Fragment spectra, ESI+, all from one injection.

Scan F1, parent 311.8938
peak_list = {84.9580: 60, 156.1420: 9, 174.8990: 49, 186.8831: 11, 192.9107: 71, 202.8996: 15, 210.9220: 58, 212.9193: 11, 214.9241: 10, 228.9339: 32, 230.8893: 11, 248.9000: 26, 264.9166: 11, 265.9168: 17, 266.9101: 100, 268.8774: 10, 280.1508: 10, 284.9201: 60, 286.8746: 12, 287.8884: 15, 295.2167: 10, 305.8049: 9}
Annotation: Likely inorganic or metal-containing ion. It comes off at 10.2 min.

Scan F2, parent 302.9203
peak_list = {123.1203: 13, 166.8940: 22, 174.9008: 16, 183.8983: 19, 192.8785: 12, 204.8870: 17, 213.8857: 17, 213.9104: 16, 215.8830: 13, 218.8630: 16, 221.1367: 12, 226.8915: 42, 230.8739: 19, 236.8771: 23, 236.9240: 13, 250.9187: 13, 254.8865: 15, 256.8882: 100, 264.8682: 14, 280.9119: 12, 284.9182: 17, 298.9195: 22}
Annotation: Likely inorganic or metal-containing ion. It comes off at 10.2 min.

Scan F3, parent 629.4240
peak_list = {95.0853: (1, "C7H11+"), 121.1012: (1, "C9H13+"), 143.1056: (1, "C8H15O2+"), 144.1074: 1, 227.2008: 1, 228.2046: 1, 229.2075: 1, 283.2621: (7, "C18H35O2+"), 284.2676: 1, 429.2447: (2, "C20H38NaO8+"), 513.3376: (1, "C26H50NaO8+ (loss of C6H12O2)"), 609.4472: 1, 626.4655: 1, 627.4072: 2, 627.4885: 1, 629.4231: (100, "C32H62NaO10+ (precursor)")}
Annotation: [M+Na]+ of C32H62O10; a weak lead is CCCCCCCCCCCC(=O)OCCOCCOCCOCCOCCOCCOCCOC(=O)CCCCC or something close to it. It comes off at 6.9 min.
Structure candidates for C32H62O10 [M+Na]+, most likely first: CCCCCCCCCCCC(=O)OCCOCCOCCOCCOCCOCCOCCOC(=O)CCCCC, p=51% | other, p=49%

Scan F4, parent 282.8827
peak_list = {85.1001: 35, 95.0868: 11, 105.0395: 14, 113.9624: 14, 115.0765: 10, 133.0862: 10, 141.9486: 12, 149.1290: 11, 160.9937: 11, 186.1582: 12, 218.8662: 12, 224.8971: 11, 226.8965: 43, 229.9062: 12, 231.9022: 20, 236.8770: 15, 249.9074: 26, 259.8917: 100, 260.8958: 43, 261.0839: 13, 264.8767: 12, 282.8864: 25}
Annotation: Neutral losses: CH2O2 to 236.8770, CH2O2 + H2O to 218.8662. It comes off at 10.4 min.

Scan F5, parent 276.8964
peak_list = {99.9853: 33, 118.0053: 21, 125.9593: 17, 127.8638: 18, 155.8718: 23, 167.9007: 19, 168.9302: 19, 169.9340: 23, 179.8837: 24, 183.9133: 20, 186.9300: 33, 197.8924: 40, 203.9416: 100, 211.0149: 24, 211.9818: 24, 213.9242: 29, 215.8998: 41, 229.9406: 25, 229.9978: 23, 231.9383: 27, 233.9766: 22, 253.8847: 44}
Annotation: Likely inorganic or metal-containing ion. It comes off at 10.5 min.

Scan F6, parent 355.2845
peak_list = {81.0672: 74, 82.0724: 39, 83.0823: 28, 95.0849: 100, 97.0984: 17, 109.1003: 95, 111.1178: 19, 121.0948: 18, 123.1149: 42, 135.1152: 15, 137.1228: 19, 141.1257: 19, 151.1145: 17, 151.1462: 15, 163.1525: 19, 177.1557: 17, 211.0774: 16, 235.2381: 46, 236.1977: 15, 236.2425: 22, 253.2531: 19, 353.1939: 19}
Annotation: The ion is C21H39O4+. Some main peaks are unassigned, so the spectrum may be mixed. It comes off at 6.5 min.

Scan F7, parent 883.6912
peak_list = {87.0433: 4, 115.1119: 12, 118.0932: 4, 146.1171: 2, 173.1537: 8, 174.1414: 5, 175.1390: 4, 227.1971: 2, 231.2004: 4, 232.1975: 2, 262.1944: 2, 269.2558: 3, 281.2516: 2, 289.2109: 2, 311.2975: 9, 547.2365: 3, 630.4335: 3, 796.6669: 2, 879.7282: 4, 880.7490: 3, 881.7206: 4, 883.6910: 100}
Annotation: Fragments with one fitting formula: 146.1171 C7H16NO2+, 87.0433 C4H7O2+. It comes off at 9.5 min.

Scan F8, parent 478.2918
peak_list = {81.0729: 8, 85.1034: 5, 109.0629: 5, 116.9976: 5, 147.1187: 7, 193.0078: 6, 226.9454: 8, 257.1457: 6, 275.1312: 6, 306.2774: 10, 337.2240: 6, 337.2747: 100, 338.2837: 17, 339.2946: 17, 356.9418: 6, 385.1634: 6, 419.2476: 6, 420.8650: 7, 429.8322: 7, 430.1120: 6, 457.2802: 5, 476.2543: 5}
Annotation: The ion is C23H45NO7P+. It comes off at 11.6 min.

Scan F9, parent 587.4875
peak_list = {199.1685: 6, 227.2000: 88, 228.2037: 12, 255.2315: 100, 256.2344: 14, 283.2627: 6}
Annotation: Best ion formula, uncertain: C34H67O7+. It comes off at 9.1 min.

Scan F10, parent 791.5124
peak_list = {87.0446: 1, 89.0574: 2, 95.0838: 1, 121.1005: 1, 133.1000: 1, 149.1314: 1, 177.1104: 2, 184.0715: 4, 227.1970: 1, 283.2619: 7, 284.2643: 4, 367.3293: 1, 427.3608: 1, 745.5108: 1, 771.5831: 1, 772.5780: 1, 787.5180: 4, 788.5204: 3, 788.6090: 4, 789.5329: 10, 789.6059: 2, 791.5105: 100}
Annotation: Fragments with one fitting formula: 149.1314 C11H17+, 133.1000 C10H13+, 121.1005 C9H13+. It comes off at 7.0 min.

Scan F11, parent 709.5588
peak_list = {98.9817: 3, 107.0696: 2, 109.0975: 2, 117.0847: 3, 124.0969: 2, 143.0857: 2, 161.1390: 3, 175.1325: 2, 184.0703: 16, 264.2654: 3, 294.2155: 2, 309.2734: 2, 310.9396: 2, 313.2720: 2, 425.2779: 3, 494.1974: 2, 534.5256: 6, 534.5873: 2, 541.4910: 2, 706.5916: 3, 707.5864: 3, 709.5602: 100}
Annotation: Fragments with one fitting formula: 161.1390 C6H17N4O+, 107.0696 C4H11O3+. It comes off at 11.7 min.

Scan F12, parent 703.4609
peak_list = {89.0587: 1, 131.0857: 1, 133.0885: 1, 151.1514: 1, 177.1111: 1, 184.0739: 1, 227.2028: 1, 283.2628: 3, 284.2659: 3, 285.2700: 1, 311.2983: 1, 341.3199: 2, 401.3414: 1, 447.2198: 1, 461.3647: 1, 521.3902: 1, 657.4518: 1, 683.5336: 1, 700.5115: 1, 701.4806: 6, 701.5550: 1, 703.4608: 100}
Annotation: Neutral losses: CH2O2 to 657.4518. Fragments with one fitting formula: 89.0587 C4H9O2+. It comes off at 7.0 min.

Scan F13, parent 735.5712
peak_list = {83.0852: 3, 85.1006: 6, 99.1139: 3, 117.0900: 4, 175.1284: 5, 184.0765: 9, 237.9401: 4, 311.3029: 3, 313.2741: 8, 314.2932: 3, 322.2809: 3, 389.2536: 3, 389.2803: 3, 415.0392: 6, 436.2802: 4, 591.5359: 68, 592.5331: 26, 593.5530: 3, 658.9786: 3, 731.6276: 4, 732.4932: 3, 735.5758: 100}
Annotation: Fragments with one fitting formula: 117.0900 C6H13O2+, 85.1006 C6H13+. It comes off at 12.0 min.

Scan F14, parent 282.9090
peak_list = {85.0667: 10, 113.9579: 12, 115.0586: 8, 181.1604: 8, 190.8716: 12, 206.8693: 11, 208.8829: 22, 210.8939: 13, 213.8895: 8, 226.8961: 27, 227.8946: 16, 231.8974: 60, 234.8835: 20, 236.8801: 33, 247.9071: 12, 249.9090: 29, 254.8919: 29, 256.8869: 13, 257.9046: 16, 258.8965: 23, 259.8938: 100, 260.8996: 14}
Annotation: Likely inorganic or metal-containing ion. It comes off at 10.1 min.

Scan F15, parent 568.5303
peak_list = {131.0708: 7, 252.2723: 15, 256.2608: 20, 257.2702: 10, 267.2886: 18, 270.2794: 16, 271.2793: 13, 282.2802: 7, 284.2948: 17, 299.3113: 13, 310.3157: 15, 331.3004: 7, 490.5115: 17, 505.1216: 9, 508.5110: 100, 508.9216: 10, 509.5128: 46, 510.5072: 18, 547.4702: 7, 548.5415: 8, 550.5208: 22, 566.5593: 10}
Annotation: Best ion formula, uncertain: C35H70NO4+. It comes off at 9.6 min.

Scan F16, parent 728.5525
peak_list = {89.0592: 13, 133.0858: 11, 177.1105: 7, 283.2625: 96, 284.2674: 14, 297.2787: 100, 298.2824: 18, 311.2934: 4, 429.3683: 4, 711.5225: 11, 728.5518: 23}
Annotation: Neutral losses: NH3 to 711.5225. Fragments with one fitting formula: 89.0592 C4H9O2+. It comes off at 7.0 min.

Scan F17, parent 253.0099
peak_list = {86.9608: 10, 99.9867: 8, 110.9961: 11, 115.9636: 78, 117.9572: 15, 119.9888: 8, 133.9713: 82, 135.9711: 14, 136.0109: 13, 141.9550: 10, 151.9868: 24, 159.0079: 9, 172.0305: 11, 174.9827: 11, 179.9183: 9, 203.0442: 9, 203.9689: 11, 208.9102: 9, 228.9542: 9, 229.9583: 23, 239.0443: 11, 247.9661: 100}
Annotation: Likely inorganic or metal-containing ion. It comes off at 12.7 min.

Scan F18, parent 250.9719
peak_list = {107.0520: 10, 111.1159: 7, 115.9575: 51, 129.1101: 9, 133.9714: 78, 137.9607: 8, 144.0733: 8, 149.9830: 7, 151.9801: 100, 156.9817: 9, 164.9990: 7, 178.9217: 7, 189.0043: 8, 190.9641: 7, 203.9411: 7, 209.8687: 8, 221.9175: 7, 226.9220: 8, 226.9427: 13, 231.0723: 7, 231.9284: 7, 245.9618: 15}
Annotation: Likely inorganic or metal-containing ion. It comes off at 11.3 min.

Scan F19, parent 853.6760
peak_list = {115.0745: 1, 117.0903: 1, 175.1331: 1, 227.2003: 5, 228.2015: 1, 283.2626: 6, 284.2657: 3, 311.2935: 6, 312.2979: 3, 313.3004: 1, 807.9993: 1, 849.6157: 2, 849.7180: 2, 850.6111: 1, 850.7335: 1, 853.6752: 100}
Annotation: Fragments with one fitting formula: 117.0903 C6H13O2+, 115.0745 C6H11O2+. It comes off at 8.3 min.

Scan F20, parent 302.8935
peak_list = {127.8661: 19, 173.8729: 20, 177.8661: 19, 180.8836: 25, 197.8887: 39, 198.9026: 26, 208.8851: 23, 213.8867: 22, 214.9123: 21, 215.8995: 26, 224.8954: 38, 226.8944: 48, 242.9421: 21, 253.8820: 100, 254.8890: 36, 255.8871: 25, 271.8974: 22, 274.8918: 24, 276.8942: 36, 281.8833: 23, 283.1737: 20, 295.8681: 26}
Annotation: Likely inorganic or metal-containing ion. It comes off at 10.5 min.

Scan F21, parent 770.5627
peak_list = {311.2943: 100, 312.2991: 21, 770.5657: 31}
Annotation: Best ion formula, uncertain: C39H80NO13+. It comes off at 7.6 min.

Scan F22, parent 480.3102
peak_list = {81.0725: 4, 83.0865: 9, 137.1366: 5, 143.0933: 5, 154.0723: 4, 184.0730: 9, 216.0667: 5, 308.2914: 8, 310.3102: 16, 337.2245: 4, 337.2725: (22, "C21H37O3+ (loss of C9H5NO)"), 339.2898: (100, "C24H37N+•"), 340.2970: (36, "C24H38N+ (loss of C6H4O4)"), 342.3028: 5, 365.1273: 4, 384.1094: 4, 412.0630: 5, 477.3171: 4}
Annotation: Best ion formula, uncertain: C30H42NO4+. It comes off at 11.6 min.

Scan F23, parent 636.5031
peak_list = {171.1373: (96, "C10H19O2+"), 172.1409: 10, 199.1680: (31, "C12H23O2+"), 227.1996: (36, "C14H27O2+"), 228.2020: 4, 255.2307: (100, "C16H31O2+"), 256.2355: 18, 311.2928: (9, "C20H39O2+"), 339.3251: 49, 340.3288: 10, 636.5049: (32, "C34H70NO9+ (precursor)")}
Annotation: Best ion formula, uncertain: C34H70NO9+. It comes off at 8.0 min.
Structure candidates for C34H66O9 [M+NH4]+, most likely first: CCCCCCCCCCCCCC(=O)OCCOCCOCCOCCOCCOCCOC(=O)CCCCCCC (in silico), p=15% | other, p=85%

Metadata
Organism or sample type: Homo sapiens
MS platform: maXis
Run details: material: feces (swab extract); extract: 90% ethanol-water
Project: AMG Veg 500 09222016
